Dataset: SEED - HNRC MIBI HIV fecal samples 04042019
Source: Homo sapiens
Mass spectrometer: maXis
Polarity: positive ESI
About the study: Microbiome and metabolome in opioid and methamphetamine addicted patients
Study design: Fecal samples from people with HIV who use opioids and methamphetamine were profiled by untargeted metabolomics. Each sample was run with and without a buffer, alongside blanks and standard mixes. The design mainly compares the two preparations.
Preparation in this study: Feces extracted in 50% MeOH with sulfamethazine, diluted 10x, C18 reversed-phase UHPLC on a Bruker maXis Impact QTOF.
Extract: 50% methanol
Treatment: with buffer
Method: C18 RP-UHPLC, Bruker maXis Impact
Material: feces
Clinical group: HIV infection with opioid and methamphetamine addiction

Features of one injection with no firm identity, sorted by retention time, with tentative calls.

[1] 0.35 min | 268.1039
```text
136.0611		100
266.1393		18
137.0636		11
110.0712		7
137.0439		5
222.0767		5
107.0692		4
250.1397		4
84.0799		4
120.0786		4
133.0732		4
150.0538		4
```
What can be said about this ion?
Likely Adenosine, Nc1ncnc2c1ncn2C1OC(CO)C(O)C1O (C10H13N5O4, [M+H]+).
Possible structures for C10H13N5O4 [M+H]+ (probability): Adenosine, Nc1ncnc2c1ncn2C1OC(CO)C(O)C1O, p=88%; something else, p=12%
Assigned peaks: 84.0799: C5H10N+; 107.0692: C4H11O3+; 110.0712: C5H8N3+; 136.0611: C5H6N5+ protonated adenine

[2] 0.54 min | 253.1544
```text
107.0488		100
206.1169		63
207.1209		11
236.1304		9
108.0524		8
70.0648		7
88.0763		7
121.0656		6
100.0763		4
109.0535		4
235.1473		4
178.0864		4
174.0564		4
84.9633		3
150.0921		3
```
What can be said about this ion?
Tentative composition C13H21N2O3+.
Assigned peaks: 70.0648: C4H8N+; 88.0763: C4H10NO+; 100.0763: C5H10NO+; 107.0488: C7H7O+; 206.1169: C12H16NO2+ loss of CH5NO

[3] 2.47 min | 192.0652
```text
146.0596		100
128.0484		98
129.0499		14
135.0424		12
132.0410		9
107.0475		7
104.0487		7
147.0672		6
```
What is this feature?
Likely (2-oxo-2,3-dihydro-1H-indol-3-yl)acetic acid, O=C(O)CC1C(O)=Nc2ccccc21 (C10H9NO3, [M+H]+).
Possible structures for C10H9NO3 [M+H]+ (probability): (2-oxo-2,3-dihydro-1H-indol-3-yl)acetic acid, O=C(O)CC1C(O)=Nc2ccccc21, p=87%; something else, p=13%
Assigned peaks: 104.0487: C7H6N+ loss of C3H4O3; 128.0484: C9H6N+ loss of CH2O2 + H2O; 146.0596: C9H8NO+ loss of CH2O2

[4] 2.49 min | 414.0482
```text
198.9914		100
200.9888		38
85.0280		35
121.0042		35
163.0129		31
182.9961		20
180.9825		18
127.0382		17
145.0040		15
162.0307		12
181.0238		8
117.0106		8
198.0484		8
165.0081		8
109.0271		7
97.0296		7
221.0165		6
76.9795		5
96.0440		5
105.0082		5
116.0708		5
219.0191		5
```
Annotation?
[M+NH4]+ of C12H19Cl3O8; probably Sucralose, OCC1OC(OC2(CCl)OC(CCl)C(O)C2O)C(O)C(O)C1Cl or a near isomer.
Possible structures for C12H19Cl3O8 [M+NH4]+ (probability): Sucralose, OCC1OC(OC2(CCl)OC(CCl)C(O)C2O)C(O)C(O)C1Cl, p=44%; OCC1OC(CCl)(OC2OC(CCl)C(Cl)C(O)C2O)C(O)C1O, p=8%; OC1C(CCl)OC(OC2(CCl)OC(CCl)C(O)C2O)C(O)C1O, p=6%; OCC1(OC2OC(CCl)C(Cl)C(O)C2O)OC(CCl)C(O)C1O, p=5%; something else, p=37%
Assigned peaks: 76.9795: C2H2ClO+; 85.0280: C4H5O2+; 117.0106: C5H6ClO+; 121.0042: C4H6ClO2+; 127.0382: C6H7O3+; 145.0040: C6H6ClO2+; 162.0307: C6H9ClNO2+; 182.9961: C6H9Cl2O2+; 198.9914: C6H9Cl2O3+

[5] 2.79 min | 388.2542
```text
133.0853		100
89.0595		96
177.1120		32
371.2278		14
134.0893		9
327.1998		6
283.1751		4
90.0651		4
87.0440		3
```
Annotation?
Likely Octaethylene glycol, OCCOCCOCCOCCOCCOCCOCCOCCO (C16H34O9, [M+NH4]+).
Possible structures for C16H34O9 [M+NH4]+ (probability): Octaethylene glycol, OCCOCCOCCOCCOCCOCCOCCOCCO, p=89%; something else, p=11%
Assigned peaks: 89.0595: C4H9O2+ (piece *CCOCCO); 133.0853: C6H13O3+ (piece *CCOCCOCCO); 177.1120: C8H17O4+ (piece *CCOCCOCCOCCO); 283.1751: C12H27O7+ (piece *OCCOCCOCCOCCOCCOCCO); 327.1998: C14H31O8+ (piece *OCCOCCOCCOCCOCCOCCOCCO); 371.2278: C16H35O9+ loss of NH3

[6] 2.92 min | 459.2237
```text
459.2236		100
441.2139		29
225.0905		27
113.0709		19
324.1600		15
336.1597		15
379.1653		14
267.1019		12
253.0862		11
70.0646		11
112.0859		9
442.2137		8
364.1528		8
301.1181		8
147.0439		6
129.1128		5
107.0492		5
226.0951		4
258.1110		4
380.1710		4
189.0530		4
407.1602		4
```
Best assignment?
Fragments with one fitting formula: 129.1128 C5H13N4+, 113.0709 C5H9N2O+, 107.0492 C7H7O+, 70.0646 C4H8N+. Often a marker: 70.0646 (proline immonium); isomers are possible.

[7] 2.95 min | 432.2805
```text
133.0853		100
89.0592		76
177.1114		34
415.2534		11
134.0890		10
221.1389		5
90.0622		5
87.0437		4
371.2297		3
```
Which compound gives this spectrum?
Likely Nonaethylene glycol, OCCOCCOCCOCCOCCOCCOCCOCCOCCO (C18H38O10, [M+NH4]+).
Possible structures for C18H38O10 [M+NH4]+ (probability): Nonaethylene glycol, OCCOCCOCCOCCOCCOCCOCCOCCOCCO, p=87%; something else, p=13%
Assigned peaks: 89.0592: C4H9O2+ (piece *CCOCCO); 133.0853: C6H13O3+ (piece *CCOCCOCCO); 177.1114: C8H17O4+ (piece *CCOCCOCCOCCO); 415.2534: C18H39O10+ loss of NH3

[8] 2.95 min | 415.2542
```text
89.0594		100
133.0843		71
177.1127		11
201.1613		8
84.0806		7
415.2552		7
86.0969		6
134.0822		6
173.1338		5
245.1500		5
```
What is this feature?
Likely Nonaethylene glycol, OCCOCCOCCOCCOCCOCCOCCOCCOCCO (C18H38O10, [M+H]+). This scan alone may not settle the call.
Possible structures for C18H38O10 [M+H]+ (probability): Nonaethylene glycol, OCCOCCOCCOCCOCCOCCOCCOCCOCCO, p=90%; something else, p=10%
Assigned peaks: 89.0594: C4H9O2+ (piece *CCOCCO); 415.2552: C18H39O10+ (precursor)
